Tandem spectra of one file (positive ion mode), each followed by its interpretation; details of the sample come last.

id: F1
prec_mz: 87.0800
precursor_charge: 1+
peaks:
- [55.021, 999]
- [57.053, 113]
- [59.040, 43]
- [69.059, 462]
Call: Tentative composition C5H11O+. This scan alone may not settle the call. Much of the strong signal is not assigned to this ion. Retention 14.1 min.

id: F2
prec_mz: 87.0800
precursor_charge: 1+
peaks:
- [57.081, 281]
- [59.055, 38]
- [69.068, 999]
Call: Tentative composition C5H11O+. This scan alone may not settle the call. Retention 14.2 min.
Candidates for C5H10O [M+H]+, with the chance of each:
  Pentanal, CCCCC=O (0.18)
  3-Pentanone, CCC(=O)CC (0.10)
  Isovaleraldehyde, CC(C)CC=O (0.07)
  2-methylbutanal, CCC(C)C=O (0.05)
  other (0.60)
Annotated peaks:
  m/z 69.068 C5H9+ loss of H2O

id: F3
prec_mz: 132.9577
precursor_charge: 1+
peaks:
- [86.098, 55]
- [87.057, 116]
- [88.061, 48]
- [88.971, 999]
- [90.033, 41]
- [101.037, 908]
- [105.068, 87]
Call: Reads as inorganic or metal-containing ion. This scan alone may not settle the call. Retention 14.2 min.

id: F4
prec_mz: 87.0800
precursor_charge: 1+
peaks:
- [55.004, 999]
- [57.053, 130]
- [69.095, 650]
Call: Tentative composition C5H11O+. This scan alone may not settle the call. Much of the strong signal is not assigned to this ion. Retention 14.2 min.

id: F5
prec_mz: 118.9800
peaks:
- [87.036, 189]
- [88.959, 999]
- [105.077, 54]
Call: Reads as inorganic or metal-containing ion. This scan alone may not settle the call. Retention 14.2 min.

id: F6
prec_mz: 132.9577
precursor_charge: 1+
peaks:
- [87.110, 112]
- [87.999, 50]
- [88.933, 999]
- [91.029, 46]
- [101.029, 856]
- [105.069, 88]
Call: Reads as inorganic or metal-containing ion. This scan alone may not settle the call. Retention 14.2 min.

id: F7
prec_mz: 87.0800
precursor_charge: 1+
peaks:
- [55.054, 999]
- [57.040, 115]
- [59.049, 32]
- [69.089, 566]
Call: Tentative composition C5H11O+. This scan alone may not settle the call. Retention 14.2 min.
Candidates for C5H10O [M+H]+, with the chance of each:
  Isovaleraldehyde, CC(C)CC=O (0.20)
  2-methylbutanal, CCC(C)C=O (0.03)
  other (0.77)
Annotated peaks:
  m/z 55.054 C4H7+ loss of CH4O

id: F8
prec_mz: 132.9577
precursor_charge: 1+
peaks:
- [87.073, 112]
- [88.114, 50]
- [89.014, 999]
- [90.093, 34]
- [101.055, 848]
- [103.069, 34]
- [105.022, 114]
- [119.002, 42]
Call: Reads as inorganic or metal-containing ion. This scan alone may not settle the call. Retention 14.2 min.

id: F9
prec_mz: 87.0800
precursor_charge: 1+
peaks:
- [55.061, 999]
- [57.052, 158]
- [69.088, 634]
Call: Ion formula C5H11O+; adduct and structure open. This scan alone may not settle the call. Much of the strong signal is not assigned to this ion. Retention 14.2 min.

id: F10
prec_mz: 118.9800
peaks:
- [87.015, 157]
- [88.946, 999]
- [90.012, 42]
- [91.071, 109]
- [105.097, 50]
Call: Reads as inorganic or metal-containing ion. This scan alone may not settle the call. Retention 14.2 min.

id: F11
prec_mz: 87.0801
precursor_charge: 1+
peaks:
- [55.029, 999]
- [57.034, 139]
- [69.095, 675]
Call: Tentative composition C5H11O+. This scan alone may not settle the call. Much of the strong signal is not assigned to this ion. Retention 14.2 min.

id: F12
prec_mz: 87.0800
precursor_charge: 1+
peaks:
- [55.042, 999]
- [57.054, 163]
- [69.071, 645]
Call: Ion formula C5H11O+; adduct and structure open. This scan alone may not settle the call. Much of the strong signal is not assigned to this ion. Retention 14.2 min.

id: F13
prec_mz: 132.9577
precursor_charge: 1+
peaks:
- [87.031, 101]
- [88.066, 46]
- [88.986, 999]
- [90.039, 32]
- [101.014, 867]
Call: Reads as inorganic or metal-containing ion. This scan alone may not settle the call. Retention 14.3 min.

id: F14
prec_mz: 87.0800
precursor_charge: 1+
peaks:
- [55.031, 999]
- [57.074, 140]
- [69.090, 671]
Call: Tentative composition C5H11O+. This scan alone may not settle the call. Much of the strong signal is not assigned to this ion. Retention 14.3 min.

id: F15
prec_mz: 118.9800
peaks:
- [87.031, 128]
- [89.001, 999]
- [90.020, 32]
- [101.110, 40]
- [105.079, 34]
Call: Reads as inorganic or metal-containing ion. This scan alone may not settle the call. Retention 14.3 min.

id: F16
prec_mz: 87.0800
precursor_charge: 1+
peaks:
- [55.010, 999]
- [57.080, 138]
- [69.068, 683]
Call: Tentative composition C5H11O+. This scan alone may not settle the call. Much of the strong signal is not assigned to this ion. Retention 14.3 min.

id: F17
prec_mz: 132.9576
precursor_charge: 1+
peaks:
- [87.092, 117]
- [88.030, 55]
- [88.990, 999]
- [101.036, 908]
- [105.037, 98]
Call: Reads as inorganic or metal-containing ion. This scan alone may not settle the call. Retention 14.3 min.

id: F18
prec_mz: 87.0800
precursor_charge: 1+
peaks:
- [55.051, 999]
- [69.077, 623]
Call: Tentative composition C5H11O+. This scan alone may not settle the call. Much of the strong signal is not assigned to this ion. Retention 14.3 min.

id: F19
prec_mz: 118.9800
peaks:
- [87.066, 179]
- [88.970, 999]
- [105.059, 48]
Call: Reads as inorganic or metal-containing ion. This scan alone may not settle the call. Retention 14.3 min.

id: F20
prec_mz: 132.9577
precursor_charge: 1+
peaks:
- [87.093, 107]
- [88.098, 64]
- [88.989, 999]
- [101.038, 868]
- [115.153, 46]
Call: Reads as inorganic or metal-containing ion. This scan alone may not settle the call. Retention 14.3 min.

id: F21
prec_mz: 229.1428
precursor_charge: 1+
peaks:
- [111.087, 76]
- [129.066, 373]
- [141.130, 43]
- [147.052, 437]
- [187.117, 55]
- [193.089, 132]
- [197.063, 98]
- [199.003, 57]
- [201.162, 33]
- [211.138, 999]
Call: Tentative composition C12H21O4+. This scan alone may not settle the call. Much of the strong signal is not assigned to this ion. Retention 14.3 min.

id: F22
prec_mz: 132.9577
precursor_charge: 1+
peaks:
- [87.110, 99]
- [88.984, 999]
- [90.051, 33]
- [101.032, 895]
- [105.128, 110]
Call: Reads as inorganic or metal-containing ion. This scan alone may not settle the call. Retention 14.3 min.

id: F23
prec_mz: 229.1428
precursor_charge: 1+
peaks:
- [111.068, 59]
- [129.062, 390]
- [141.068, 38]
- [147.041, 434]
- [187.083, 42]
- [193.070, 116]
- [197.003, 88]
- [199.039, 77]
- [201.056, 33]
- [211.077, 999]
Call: Tentative composition C12H21O4+. This scan alone may not settle the call. Much of the strong signal is not assigned to this ion. Retention 14.3 min.

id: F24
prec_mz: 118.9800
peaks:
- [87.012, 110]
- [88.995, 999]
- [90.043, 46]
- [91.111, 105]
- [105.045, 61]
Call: Reads as inorganic or metal-containing ion. This scan alone may not settle the call. Retention 14.4 min.

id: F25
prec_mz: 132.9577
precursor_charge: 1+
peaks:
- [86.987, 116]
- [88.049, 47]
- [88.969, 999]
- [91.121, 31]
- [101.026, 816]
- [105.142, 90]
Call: Reads as inorganic or metal-containing ion. This scan alone may not settle the call. Retention 14.4 min.

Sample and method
Organism: Homo sapiens
Mass spectrometer: LTQ Orbitrap Velos (Thermo Scientific)
Material: maternal plasma
Project: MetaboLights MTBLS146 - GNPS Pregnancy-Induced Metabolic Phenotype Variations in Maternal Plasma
